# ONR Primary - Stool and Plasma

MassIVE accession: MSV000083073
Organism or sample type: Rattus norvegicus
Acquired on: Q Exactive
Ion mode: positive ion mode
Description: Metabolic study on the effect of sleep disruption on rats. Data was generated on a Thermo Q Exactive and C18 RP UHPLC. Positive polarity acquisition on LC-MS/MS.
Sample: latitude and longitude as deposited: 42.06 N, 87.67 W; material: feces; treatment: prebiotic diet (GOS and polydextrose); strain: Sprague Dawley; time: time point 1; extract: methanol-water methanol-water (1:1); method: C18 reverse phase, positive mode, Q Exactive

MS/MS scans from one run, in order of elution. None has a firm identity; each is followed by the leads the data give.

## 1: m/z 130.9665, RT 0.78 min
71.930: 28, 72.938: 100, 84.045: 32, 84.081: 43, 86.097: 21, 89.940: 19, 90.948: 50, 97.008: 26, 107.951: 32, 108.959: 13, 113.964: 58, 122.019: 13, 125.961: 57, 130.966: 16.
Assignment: Reads as inorganic or metal-containing ion.

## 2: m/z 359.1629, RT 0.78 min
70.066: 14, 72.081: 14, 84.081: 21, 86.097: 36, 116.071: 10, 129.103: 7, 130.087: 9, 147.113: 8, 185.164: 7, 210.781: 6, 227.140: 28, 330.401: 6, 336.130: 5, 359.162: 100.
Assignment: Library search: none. Ranked ion formulas (unconfirmed): C16H27N2O5S+ (score 0.38, explains 78%). Low-mass fragments fit 147.113 C6H15N2O2+, 130.087 C6H12NO2+, 129.103 C6H13N2O+, 116.071 C5H10NO2+, 86.097 C5H12N+, 84.081 C5H10N+, 72.081 C4H10N+, 70.066 C4H8N+.

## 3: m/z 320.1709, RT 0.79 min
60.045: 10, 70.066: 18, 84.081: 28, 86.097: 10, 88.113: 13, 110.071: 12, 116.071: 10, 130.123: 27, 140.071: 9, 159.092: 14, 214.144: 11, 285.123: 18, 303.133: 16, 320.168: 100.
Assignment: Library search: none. Ranked ion formulas (unconfirmed): C15H22N5O3+ (score 0.27, explains 84%). Low-mass fragments fit 159.092 C10H11N2+, 140.071 C7H10NO2+, 130.123 C7H16NO+, 116.071 C5H10NO2+, 110.071 C5H8N3+, 88.113 C5H14N+, 86.097 C5H12N+, 84.081 C5H10N+, 70.066 C4H8N+, 60.045 C2H6NO+.

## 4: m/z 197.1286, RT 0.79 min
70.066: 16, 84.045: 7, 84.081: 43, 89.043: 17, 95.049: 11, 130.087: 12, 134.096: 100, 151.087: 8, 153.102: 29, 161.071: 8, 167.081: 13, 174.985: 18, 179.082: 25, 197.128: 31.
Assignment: Tentatively alpha-Amino-1H-pyrrole-1-hexanoic acid, NC(CCCCn1cccc1)C(=O)O (C10H16N2O2, [M+H]+).
Ranked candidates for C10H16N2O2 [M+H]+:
alpha-Amino-1H-pyrrole-1-hexanoic acid, NC(CCCCn1cccc1)C(=O)O: 59%
something else: 41%
Peaks:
70.066 C4H8N+
84.045 C4H6NO+
84.081 C5H10N+
95.049 C6H7O+
130.087 C6H12NO2+ (loss of C4H5N)
134.096 C9H12N+ (loss of CH5NO2)
151.087 C8H11N2O+ (loss of C2H6O)
153.102 C8H13N2O+ (loss of C2H4O)
167.081 C8H11N2O2+ (loss of C2H6)
197.128 C10H17N2O2+ (precursor)

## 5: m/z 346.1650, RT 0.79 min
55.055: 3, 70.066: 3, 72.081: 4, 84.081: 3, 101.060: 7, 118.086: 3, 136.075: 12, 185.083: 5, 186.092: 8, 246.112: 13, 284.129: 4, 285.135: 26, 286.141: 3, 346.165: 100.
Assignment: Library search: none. Ranked ion formulas (unconfirmed): C19H24NO5+ (score 0.82, explains 83%). Under C19H24NO5+: fragments: 284.129 C17H18NO3+, 246.112 C14H16NO3+, 186.092 C12H12NO+, 136.075 C8H10NO+, 118.086 C5H12NO2+, 101.060 C5H9O2+, 84.081 C5H10N+, 72.081 C4H10N+, 70.066 C4H8N+, 55.055 C4H7+.

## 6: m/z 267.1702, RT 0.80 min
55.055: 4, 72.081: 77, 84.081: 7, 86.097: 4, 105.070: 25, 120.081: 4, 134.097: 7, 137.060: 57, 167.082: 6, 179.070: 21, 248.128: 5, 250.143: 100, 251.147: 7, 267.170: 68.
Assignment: Likely COc1cc(CCC(=O)NCCCCN)ccc1O (C14H22N2O3, [M+H]+). Likely class: Phenols.
Ranked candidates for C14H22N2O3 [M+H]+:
COc1cc(CCC(=O)NCCCCN)ccc1O: 74%
something else: 26%
Peaks:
72.081 C4H10N+
84.081 C5H10N+
105.070 C8H9+
134.097 C9H12N+
137.060 C8H9O2+
167.082 C8H11N2O2+
179.070 C10H11O3+ (loss of C4H12N2)
250.143 C14H20NO3+ (loss of NH3)
267.170 C14H23N2O3+ (precursor)

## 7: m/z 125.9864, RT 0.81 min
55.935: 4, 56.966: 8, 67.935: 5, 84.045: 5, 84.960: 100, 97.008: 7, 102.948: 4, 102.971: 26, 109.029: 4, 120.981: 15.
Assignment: Likely calcium adduct ion: CaC3H4NO2+.

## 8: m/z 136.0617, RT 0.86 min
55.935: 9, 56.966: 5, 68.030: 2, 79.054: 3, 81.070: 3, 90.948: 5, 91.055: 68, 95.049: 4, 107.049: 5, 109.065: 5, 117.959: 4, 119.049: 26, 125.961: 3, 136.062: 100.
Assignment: Composition C5H6N5+; not identified further.
